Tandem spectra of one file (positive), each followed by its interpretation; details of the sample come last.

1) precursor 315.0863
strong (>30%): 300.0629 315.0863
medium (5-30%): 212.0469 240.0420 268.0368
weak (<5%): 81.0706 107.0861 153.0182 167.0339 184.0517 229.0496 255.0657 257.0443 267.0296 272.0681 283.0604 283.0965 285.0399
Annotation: [M+H]+ of C17H14O6; a weak lead is 3'-Hydroxy-8-O-methylretusin, COc1ccc(-c2coc3c(OC)c(O)ccc3c2=O)cc1O or something close to it. Class: Isoflavonoids. (p = 0.51). CE 27.5.
Peak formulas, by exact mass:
315.0863 C17H15O6+ precursor
300.0629 C16H12O6+•
285.0399 C15H9O6+ loss of C2H6
283.0604 C16H11O5+ loss of CH4O
268.0368 C15H8O5+•
257.0443 C14H9O5+ loss of C3H6O
255.0657 C15H11O4+ loss of C2H4O2
240.0420 C14H8O4+•
229.0496 C13H9O4+ loss of C4H6O2
167.0339 C8H7O4+ loss of C9H8O2
153.0182 C7H5O4+ loss of C10H10O2
81.0706 C6H9+

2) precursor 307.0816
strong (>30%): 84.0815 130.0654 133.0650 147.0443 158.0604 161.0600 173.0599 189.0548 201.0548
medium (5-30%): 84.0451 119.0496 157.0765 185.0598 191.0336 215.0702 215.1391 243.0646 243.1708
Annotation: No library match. No formula scored well. Fragments with one fitting formula: 157.0765 C10H9N2+, 130.0654 C9H8N+. CE 27.5.

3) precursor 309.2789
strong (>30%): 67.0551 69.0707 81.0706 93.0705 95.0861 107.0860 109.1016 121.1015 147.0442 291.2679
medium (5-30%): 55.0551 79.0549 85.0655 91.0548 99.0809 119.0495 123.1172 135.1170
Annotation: The ion is C20H37O2+. (p = 1.00). CE 27.5.
Peak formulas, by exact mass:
135.1170 C10H15+ loss of C10H22O2
123.1172 C9H15+ loss of C11H22O2
121.1015 C9H13+ loss of C11H24O2
109.1016 C8H13+
107.0860 C8H11+
99.0809 C6H11O+
95.0861 C7H11+
93.0705 C7H9+
91.0548 C7H7+
85.0655 C5H9O+
81.0706 C6H9+
79.0549 C6H7+
69.0707 C5H9+
67.0551 C5H7+
55.0551 C4H7+

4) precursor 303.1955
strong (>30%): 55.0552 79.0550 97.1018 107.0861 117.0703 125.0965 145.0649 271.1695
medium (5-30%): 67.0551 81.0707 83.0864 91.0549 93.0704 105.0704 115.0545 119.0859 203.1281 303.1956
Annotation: C19H27O3+; most likely C19H26O3 as [M+H]+. No structure assigned. (p = 0.79). CE 27.5.
Peak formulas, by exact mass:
303.1956 C19H27O3+ precursor
271.1695 C18H23O2+ loss of CH4O
145.0649 C10H9O+ loss of C9H18O2
125.0965 C8H13O+ loss of C11H14O2
119.0859 C9H11+ loss of C10H16O3
117.0703 C9H9+ loss of C10H18O3
115.0545 C9H7+ loss of C10H20O3
107.0861 C8H11+ loss of C11H16O3
105.0704 C8H9+ loss of C11H18O3
97.1018 C7H13+
93.0704 C7H9+
91.0549 C7H7+
83.0864 C6H11+
81.0707 C6H9+
79.0550 C6H7+
67.0551 C5H7+
55.0552 C4H7+

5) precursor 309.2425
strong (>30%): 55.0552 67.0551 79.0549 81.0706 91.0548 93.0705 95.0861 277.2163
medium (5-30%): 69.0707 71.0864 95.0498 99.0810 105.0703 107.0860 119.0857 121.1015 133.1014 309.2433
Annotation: Tentatively the lipid FA 18:3;O methyl ester (C19H32O3, [M+H]+). (p = 0.63). CE 27.5.
Peak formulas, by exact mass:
309.2433 C19H33O3+ precursor
277.2163 C18H29O2+ loss of CH4O
133.1014 C10H13+ loss of C9H20O3
121.1015 C9H13+ loss of C10H20O3
119.0857 C9H11+ loss of C10H22O3
107.0860 C8H11+
105.0703 C8H9+
99.0810 C6H11O+
95.0861 C7H11+
95.0498 C6H7O+
93.0705 C7H9+
91.0548 C7H7+
81.0706 C6H9+
79.0549 C6H7+
71.0864 C5H11+
69.0707 C5H9+
67.0551 C5H7+
55.0552 C4H7+

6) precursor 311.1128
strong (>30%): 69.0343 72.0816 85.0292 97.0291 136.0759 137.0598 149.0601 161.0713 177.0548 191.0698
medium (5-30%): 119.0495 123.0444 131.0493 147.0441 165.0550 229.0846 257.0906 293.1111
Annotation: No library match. No formula scored well. Mass differences fit C6H10O4 to 165.0550, C6H10O5 to 149.0601, C6H12O6 to 131.0493. Fragments with one fitting formula: 136.0759 C8H10NO+, 123.0444 C7H7O2+, 97.0291 C5H5O2+. CE 27.5.

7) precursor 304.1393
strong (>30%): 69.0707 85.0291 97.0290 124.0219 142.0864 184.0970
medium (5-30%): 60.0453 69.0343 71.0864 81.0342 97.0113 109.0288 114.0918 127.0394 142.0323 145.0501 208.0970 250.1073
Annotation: C13H22NO7+; most likely C13H21NO7 as [M+H]+. No structure assigned. (p = 0.80). CE 27.5.
Peak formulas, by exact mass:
250.1073 C13H16NO4+ loss of 3 H2O
208.0970 C11H14NO3+ loss of C2H8O4
184.0970 C9H14NO3+ loss of C4H8O4
145.0501 C6H9O4+ loss of C7H13NO3
142.0864 C7H12NO2+ loss of C6H10O5
127.0394 C6H7O3+ loss of C7H15NO4
114.0918 C6H12NO+ loss of C7H10O6
109.0288 C6H5O2+ loss of C7H17NO5
97.0290 C5H5O2+
85.0291 C4H5O2+
81.0342 C5H5O+
71.0864 C5H11+
69.0707 C5H9+
69.0343 C4H5O+
60.0453 C2H6NO+

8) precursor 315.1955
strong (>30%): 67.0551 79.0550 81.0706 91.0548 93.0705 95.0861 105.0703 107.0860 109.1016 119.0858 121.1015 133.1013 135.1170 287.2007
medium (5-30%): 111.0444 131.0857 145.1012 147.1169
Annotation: Ion formula probably C20H27O3+. The call may need more than this one scan. (p = 0.66). CE 27.5.
Peak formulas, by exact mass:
287.2007 C19H27O2+ loss of CO
147.1169 C11H15+ loss of C9H12O3
145.1012 C11H13+ loss of C9H14O3
135.1170 C10H15+ loss of C10H12O3
133.1013 C10H13+ loss of C10H14O3
131.0857 C10H11+ loss of C10H16O3
121.1015 C9H13+ loss of C11H14O3
119.0858 C9H11+ loss of C11H16O3
111.0444 C6H7O2+
109.1016 C8H13+
107.0860 C8H11+
105.0703 C8H9+
95.0861 C7H11+
93.0705 C7H9+
91.0548 C7H7+
81.0706 C6H9+
79.0550 C6H7+
67.0551 C5H7+

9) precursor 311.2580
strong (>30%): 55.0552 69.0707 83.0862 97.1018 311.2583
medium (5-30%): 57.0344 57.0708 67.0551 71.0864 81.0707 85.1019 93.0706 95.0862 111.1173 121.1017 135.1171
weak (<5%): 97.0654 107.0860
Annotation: Tentatively the lipid MG 16:1 (C19H36O4, [M+H-H2O]+). (p = 0.52). CE 27.5.
Peak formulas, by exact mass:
311.2583 C19H35O3+ precursor
135.1171 C10H15+ loss of C9H20O3
121.1017 C9H13+ loss of C10H22O3
111.1173 C8H15+
107.0860 C8H11+
97.1018 C7H13+
97.0654 C6H9O+
95.0862 C7H11+
93.0706 C7H9+
85.1019 C6H13+
83.0862 C6H11+
81.0707 C6H9+
71.0864 C5H11+
69.0707 C5H9+
67.0551 C5H7+
57.0708 C4H9+
57.0344 C3H5O+
55.0552 C4H7+

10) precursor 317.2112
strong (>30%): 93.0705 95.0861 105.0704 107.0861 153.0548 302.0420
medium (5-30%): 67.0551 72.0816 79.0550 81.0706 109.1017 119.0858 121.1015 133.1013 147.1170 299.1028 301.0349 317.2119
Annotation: C20H29O3+; most likely C20H28O3 as [M+H]+. No structure assigned. (p = 0.70). CE 27.5.
Peak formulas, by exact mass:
317.2119 C20H29O3+ precursor
153.0548 C8H9O3+ loss of C12H20
147.1170 C11H15+ loss of C9H14O3
133.1013 C10H13+ loss of C10H16O3
121.1015 C9H13+ loss of C11H16O3
119.0858 C9H11+ loss of C11H18O3
109.1017 C8H13+
107.0861 C8H11+
105.0704 C8H9+
95.0861 C7H11+
93.0705 C7H9+
81.0706 C6H9+
79.0550 C6H7+
67.0551 C5H7+
Candidates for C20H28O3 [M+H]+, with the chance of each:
0.14 hydroxyretinoate, CC(C=CC1=C(C)C(O)CCC1(C)C)=CC=CC(C)=CC(=O)O
0.05 C=C1CCC2C(C)(C)CCCC2(C)C1C=CC1=CC(=O)OC1O
0.04 CC(C)c1ccc2c(c1)C(O)CC1C(C)(C(=O)O)CCCC21C
0.77 none of these

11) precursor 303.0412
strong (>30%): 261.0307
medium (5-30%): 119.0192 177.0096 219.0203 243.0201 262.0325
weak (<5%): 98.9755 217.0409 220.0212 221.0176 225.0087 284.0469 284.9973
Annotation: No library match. Formula candidates: C11H13Cl2N4O2+ 0.30. Mass differences fit C2H2O to 261.0307. CE 27.5.

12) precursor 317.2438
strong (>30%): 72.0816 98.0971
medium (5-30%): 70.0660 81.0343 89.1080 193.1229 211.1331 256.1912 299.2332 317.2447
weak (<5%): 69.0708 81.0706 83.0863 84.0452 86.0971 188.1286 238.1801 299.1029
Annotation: C16H33N2O4+; most likely C16H32N2O4 as [M+H]+. No structure assigned. (p = 0.77). CE 27.5.
Peak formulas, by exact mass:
317.2447 C16H33N2O4+ precursor
299.2332 C16H31N2O3+ loss of H2O
256.1912 C14H26NO3+ loss of C2H7NO
238.1801 C14H24NO2+ loss of C2H9NO2
188.1286 C9H18NO3+ loss of C7H15NO
98.0971 C6H12N+
89.1080 C4H13N2+
86.0971 C5H12N+
81.0706 C6H9+
81.0343 C5H5O+
72.0816 C4H10N+
70.0660 C4H8N+

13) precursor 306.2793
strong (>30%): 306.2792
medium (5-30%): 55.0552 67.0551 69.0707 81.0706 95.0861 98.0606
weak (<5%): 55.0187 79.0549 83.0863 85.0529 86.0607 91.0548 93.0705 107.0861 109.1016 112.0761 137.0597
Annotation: C20H36NO+; most likely C20H35NO as [M+H]+. No structure assigned. (p = 0.73). CE 27.5.
Peak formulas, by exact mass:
306.2792 C20H36NO+ precursor
112.0761 C6H10NO+ loss of C14H26
109.1016 C8H13+ loss of C12H23NO
107.0861 C8H11+ loss of C12H25NO
98.0606 C5H8NO+
95.0861 C7H11+
93.0705 C7H9+
91.0548 C7H7+
86.0607 C4H8NO+
83.0863 C6H11+
81.0706 C6H9+
79.0549 C6H7+
69.0707 C5H9+
67.0551 C5H7+
55.0552 C4H7+
55.0187 C3H3O+
Candidates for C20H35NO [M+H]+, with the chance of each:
0.49 2-[(8Z,11Z)-heptadeca-8,11-dienyl]-4,5-dihydro-1,3-oxazole, CCCCCC=CCC=CCCCCCCCC1=NCCO1
0.51 none of these

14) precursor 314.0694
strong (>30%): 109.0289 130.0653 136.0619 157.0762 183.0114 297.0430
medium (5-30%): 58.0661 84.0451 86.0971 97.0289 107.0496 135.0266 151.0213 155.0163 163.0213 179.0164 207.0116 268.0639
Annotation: C13H16NO6S+; most likely C13H15NO6S as [M+H]+. No structure assigned. (p = 0.82). CE 27.5.
Peak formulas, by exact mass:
297.0430 C13H13O6S+ loss of NH3
268.0639 C12H14NO4S+ loss of CH2O2
207.0116 C10H7O3S+ loss of C3H9NO3
183.0114 C8H7O3S+ loss of C5H9NO3
179.0164 C9H7O2S+ loss of C4H9NO4
163.0213 C9H7OS+ loss of C4H9NO5
155.0163 C7H7O2S+ loss of C6H9NO4
151.0213 C8H7OS+ loss of C5H9NO5
135.0266 C8H7S+ loss of C5H9NO6
130.0653 C9H8N+ loss of C4H8O6S
109.0289 C6H5O2+
107.0496 C7H7O+
97.0289 C5H5O2+
86.0971 C5H12N+
84.0451 C4H6NO+
58.0661 C3H8N+

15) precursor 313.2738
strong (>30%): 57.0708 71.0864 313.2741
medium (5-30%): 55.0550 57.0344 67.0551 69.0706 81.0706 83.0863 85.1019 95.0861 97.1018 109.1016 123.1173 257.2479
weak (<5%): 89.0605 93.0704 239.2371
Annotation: Likely the lipid MG 16:0 (C19H38O4, [M+H-H2O]+). (p = 0.84). CE 27.5.
Peak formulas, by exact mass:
313.2741 C19H37O3+ precursor
257.2479 C16H33O2+ loss of C3H4O
239.2371 C16H31O+ loss of C3H6O2
123.1173 C9H15+ loss of C10H22O3
109.1016 C8H13+
97.1018 C7H13+
95.0861 C7H11+
93.0704 C7H9+
85.1019 C6H13+
83.0863 C6H11+
81.0706 C6H9+
71.0864 C5H11+
69.0706 C5H9+
67.0551 C5H7+
57.0708 C4H9+
57.0344 C3H5O+
55.0550 C4H7+

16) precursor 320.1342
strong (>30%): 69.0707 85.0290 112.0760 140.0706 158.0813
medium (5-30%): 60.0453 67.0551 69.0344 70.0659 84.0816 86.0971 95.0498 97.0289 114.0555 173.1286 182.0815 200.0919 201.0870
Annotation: C13H22NO8+; most likely C13H21NO8 as [M+H]+. No structure assigned. (p = 0.85). CE 27.5.
Peak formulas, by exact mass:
200.0919 C9H14NO4+ loss of C4H8O4
182.0815 C9H12NO3+ loss of C4H10O5
158.0813 C7H12NO3+ loss of C6H10O5
140.0706 C7H10NO2+ loss of C6H12O6
114.0555 C5H8NO2+
112.0760 C6H10NO+
97.0289 C5H5O2+
95.0498 C6H7O+
86.0971 C5H12N+
85.0290 C4H5O2+
84.0816 C5H10N+
70.0659 C4H8N+
69.0707 C5H9+
69.0344 C4H5O+
67.0551 C5H7+
60.0453 C2H6NO+

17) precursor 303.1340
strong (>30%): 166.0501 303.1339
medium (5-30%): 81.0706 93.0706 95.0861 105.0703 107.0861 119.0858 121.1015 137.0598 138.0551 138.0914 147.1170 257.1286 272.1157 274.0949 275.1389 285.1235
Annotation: Ion formula probably C16H19N2O4+. The call may need more than this one scan. (p = 0.73). CE 27.5.
Peak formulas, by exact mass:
303.1339 C16H19N2O4+ precursor
285.1235 C16H17N2O3+ loss of H2O
275.1389 C15H19N2O3+ loss of CO
274.0949 C14H14N2O4+•
272.1157 C15H16N2O3+•
257.1286 C15H17N2O2+ loss of CH2O2
166.0501 C8H8NO3+ loss of C8H11NO
147.1170 C11H15+ loss of C5H4N2O4
138.0914 C8H12NO+ loss of C8H7NO3
138.0551 C7H8NO2+ loss of C9H11NO2
137.0598 C8H9O2+ loss of C8H10N2O2
121.1015 C9H13+ loss of C7H6N2O4
119.0858 C9H11+ loss of C7H8N2O4
107.0861 C8H11+ loss of C8H8N2O4
105.0703 C8H9+ loss of C8H10N2O4
95.0861 C7H11+
93.0706 C7H9+
81.0706 C6H9+

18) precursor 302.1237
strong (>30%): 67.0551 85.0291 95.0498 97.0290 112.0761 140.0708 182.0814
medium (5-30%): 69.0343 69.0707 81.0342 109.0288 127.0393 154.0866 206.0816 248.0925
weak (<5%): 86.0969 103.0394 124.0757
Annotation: C13H20NO7+; most likely C13H19NO7 as [M+H]+. No structure assigned. (p = 0.86). CE 27.5.
Peak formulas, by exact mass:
248.0925 C13H14NO4+ loss of 3 H2O
206.0816 C11H12NO3+ loss of C2H8O4
182.0814 C9H12NO3+ loss of C4H8O4
154.0866 C8H12NO2+ loss of C5H8O5
140.0708 C7H10NO2+ loss of C6H10O5
127.0393 C6H7O3+ loss of C7H13NO4
112.0761 C6H10NO+ loss of C7H10O6
109.0288 C6H5O2+ loss of C7H15NO5
103.0394 C4H7O3+ loss of C9H13NO4
97.0290 C5H5O2+
95.0498 C6H7O+
86.0969 C5H12N+
85.0291 C4H5O2+
81.0342 C5H5O+
69.0707 C5H9+
69.0343 C4H5O+
67.0551 C5H7+
Candidates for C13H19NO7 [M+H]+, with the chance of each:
0.39 CCC1=C(C)C(=O)N(C2OC(CO)C(O)C(O)C2O)C1=O
0.61 none of these

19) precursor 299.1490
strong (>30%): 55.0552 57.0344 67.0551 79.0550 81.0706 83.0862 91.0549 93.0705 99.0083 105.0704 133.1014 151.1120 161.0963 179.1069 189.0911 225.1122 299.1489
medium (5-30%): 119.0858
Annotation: C15H23O6+; most likely C15H22O6 as [M+H]+. No structure assigned. (p = 0.80). CE 27.5.
Peak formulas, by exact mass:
299.1489 C15H23O6+ precursor
225.1122 C12H17O4+ loss of C3H6O2
189.0911 C12H13O2+ loss of C3H10O4
179.1069 C11H15O2+ loss of C4H8O4
161.0963 C11H13O+ loss of C4H10O5
151.1120 C10H15O+ loss of C5H8O5
133.1014 C10H13+ loss of C5H10O6
119.0858 C9H11+ loss of C6H12O6
105.0704 C8H9+ loss of C7H14O6
99.0083 C4H3O3+
93.0705 C7H9+
91.0549 C7H7+
83.0862 C6H11+
81.0706 C6H9+
79.0550 C6H7+
67.0551 C5H7+
57.0344 C3H5O+
55.0552 C4H7+

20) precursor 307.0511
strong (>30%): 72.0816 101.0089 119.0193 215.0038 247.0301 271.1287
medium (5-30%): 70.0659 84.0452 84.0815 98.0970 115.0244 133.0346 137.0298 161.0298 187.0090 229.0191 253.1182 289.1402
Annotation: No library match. No formula scored well. Mass differences fit C2H4O2 to 247.0301. Fragments with one fitting formula: 98.0970 C6H12N+. CE 27.5.

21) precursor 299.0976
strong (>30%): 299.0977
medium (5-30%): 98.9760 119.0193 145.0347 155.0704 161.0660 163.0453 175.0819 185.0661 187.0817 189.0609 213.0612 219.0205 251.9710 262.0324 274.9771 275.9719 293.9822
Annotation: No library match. No formula scored well. CE 27.5.

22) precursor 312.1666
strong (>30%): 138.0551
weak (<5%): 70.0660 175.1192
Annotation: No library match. No formula scored well. Fragments with one fitting formula: 138.0551 C7H8NO2+. CE 27.5.

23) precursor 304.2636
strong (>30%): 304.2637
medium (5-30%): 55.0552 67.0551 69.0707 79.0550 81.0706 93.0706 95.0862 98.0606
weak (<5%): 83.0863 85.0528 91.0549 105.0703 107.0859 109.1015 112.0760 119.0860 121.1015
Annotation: Ion formula probably C20H34NO+. (p = 0.59). CE 27.5.
Peak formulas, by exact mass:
304.2637 C20H34NO+ precursor
121.1015 C9H13+ loss of C11H21NO
119.0860 C9H11+ loss of C11H23NO
112.0760 C6H10NO+ loss of C14H24
109.1015 C8H13+ loss of C12H21NO
107.0859 C8H11+ loss of C12H23NO
105.0703 C8H9+ loss of C12H25NO
98.0606 C5H8NO+
95.0862 C7H11+
93.0706 C7H9+
91.0549 C7H7+
83.0863 C6H11+
81.0706 C6H9+
79.0550 C6H7+
69.0707 C5H9+
67.0551 C5H7+
55.0552 C4H7+
Candidates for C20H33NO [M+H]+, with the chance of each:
0.12 CCC=CCC=CCC=CCCCCCCCC1=NCCO1 (in silico)
0.88 none of these

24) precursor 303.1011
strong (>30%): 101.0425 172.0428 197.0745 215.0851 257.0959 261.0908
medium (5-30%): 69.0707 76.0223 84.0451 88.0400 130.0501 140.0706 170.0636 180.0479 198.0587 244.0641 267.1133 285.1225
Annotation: C12H19N2O5S+; most likely C12H18N2O5S as [M+H]+. No structure assigned. Class: Carboxylic acids and derivatives. (p = 0.81). CE 27.5.
Peak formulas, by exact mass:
261.0908 C10H17N2O4S+ loss of C2H2O
257.0959 C11H17N2O3S+ loss of CH2O2
244.0641 C10H14NO4S+ loss of C2H5NO
215.0851 C9H15N2O2S+ loss of C3H4O3
198.0587 C9H12NO2S+ loss of C3H7NO3
197.0745 C9H13N2OS+ loss of C3H6O4
180.0479 C9H10NOS+ loss of C3H9NO4
172.0428 C7H10NO2S+ loss of C5H9NO3
170.0636 C8H12NOS+ loss of C4H7NO4
140.0706 C7H10NO2+ loss of C5H9NO3S
130.0501 C5H8NO3+ loss of C7H11NO2S
101.0425 C5H9S+
88.0400 C3H6NO2+
84.0451 C4H6NO+
76.0223 C2H6NS+
69.0707 C5H9+

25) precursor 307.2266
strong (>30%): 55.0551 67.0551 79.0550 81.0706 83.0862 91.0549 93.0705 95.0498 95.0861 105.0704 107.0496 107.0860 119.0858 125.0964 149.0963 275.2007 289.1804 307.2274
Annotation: Tentatively the lipid FA 18:4;O methyl ester (C19H30O3, [M+H]+). (p = 0.50). CE 27.5.
Peak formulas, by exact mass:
307.2274 C19H31O3+ precursor
275.2007 C18H27O2+ loss of CH4O
149.0963 C10H13O+ loss of C9H18O2
125.0964 C8H13O+ loss of C11H18O2
119.0858 C9H11+ loss of C10H20O3
107.0860 C8H11+
107.0496 C7H7O+
105.0704 C8H9+
95.0861 C7H11+
95.0498 C6H7O+
93.0705 C7H9+
91.0549 C7H7+
83.0862 C6H11+
81.0706 C6H9+
79.0550 C6H7+
67.0551 C5H7+
55.0551 C4H7+

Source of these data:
Study organism: Pterocarpus macrocarpus
Instrument: Q Exactive
Data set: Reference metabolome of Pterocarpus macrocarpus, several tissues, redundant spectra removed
